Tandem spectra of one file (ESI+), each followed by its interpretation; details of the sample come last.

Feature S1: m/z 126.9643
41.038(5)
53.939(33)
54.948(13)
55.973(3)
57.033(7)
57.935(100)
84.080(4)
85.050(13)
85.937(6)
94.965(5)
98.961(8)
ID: Reads as inorganic or metal-containing ion. Confidence 0.80.

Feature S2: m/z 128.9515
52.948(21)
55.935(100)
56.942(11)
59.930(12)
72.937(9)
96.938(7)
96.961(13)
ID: Reads as inorganic or metal-containing ion. Confidence 0.80.

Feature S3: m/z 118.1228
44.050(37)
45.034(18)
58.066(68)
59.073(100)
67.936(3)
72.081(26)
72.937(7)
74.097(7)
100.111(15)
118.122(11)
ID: [M+H]+ of C6H15NO, probably N,N-Diethylethanolamine, CCN(CC)CCO. Likely class: Organonitrogen compounds. Confidence 0.80.
Structure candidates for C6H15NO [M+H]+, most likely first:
N,N-Diethylethanolamine, CCN(CC)CCO (80%)
other (20%)
Fragment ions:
118.122: C6H16NO+ precursor
100.111: C6H14N+ (loss of H2O)
74.097: C4H12N+ (loss of C2H4O)
72.081: C4H10N+ (loss of C2H6O)
58.066: C3H8N+ (loss of C3H8O)
45.034: C2H5O+ (loss of C4H11N)
44.050: C2H6N+ (loss of C4H10O)

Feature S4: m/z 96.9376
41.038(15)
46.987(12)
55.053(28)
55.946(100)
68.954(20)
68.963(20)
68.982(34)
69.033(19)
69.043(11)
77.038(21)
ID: Reads as inorganic or metal-containing ion. Confidence 0.80.

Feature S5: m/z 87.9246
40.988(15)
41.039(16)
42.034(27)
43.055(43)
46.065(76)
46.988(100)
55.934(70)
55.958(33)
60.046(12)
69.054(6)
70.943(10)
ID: No annotation.

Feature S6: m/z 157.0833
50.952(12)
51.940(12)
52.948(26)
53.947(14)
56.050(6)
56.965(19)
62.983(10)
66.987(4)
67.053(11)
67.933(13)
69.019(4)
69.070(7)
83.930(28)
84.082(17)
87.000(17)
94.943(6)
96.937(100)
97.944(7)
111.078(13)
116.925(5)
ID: Precursor loses CH2O2 to 111.078.

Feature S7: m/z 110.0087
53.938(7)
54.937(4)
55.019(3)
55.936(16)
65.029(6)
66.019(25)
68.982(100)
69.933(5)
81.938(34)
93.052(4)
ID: Reads as inorganic or metal-containing ion. Confidence 0.80.

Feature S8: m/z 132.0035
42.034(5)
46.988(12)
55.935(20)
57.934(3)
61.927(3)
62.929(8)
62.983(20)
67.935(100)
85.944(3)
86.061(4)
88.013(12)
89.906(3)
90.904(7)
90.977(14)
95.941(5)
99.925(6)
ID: Reads as inorganic or metal-containing ion. Confidence 0.80.

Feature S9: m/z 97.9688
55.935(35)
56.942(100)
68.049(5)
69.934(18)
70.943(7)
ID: Reads as inorganic or metal-containing ion. Confidence 0.80.

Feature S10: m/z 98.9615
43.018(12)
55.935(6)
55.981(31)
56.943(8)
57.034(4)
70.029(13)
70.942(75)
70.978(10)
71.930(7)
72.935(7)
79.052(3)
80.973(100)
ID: Reads as inorganic or metal-containing ion. Confidence 0.80.

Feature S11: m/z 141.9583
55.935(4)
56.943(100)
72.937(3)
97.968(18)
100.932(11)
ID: Reads as inorganic or metal-containing ion. Confidence 0.80.

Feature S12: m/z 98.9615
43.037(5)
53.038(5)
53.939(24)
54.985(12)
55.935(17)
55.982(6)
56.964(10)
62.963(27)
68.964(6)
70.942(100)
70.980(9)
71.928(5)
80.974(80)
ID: Reads as inorganic or metal-containing ion. Confidence 0.80.

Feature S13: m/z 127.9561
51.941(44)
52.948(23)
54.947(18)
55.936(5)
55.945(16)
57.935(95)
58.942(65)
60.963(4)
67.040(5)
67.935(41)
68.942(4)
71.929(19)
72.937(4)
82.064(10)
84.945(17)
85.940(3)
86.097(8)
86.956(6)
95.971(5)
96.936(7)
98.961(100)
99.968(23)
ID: Reads as inorganic or metal-containing ion. Confidence 0.80.

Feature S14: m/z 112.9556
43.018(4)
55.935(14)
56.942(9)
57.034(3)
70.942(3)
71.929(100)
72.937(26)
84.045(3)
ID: Reads as inorganic or metal-containing ion. Confidence 0.80.

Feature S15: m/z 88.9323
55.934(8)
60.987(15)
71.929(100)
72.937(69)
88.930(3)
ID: Reads as inorganic or metal-containing ion. Confidence 0.80.

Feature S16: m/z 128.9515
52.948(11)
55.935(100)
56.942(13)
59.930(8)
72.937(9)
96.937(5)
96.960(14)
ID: Reads as inorganic or metal-containing ion. Confidence 0.80.

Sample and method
Organism or sample type: Homo sapiens
Acquired on: 6545 Q-TOF LC/MS
Project: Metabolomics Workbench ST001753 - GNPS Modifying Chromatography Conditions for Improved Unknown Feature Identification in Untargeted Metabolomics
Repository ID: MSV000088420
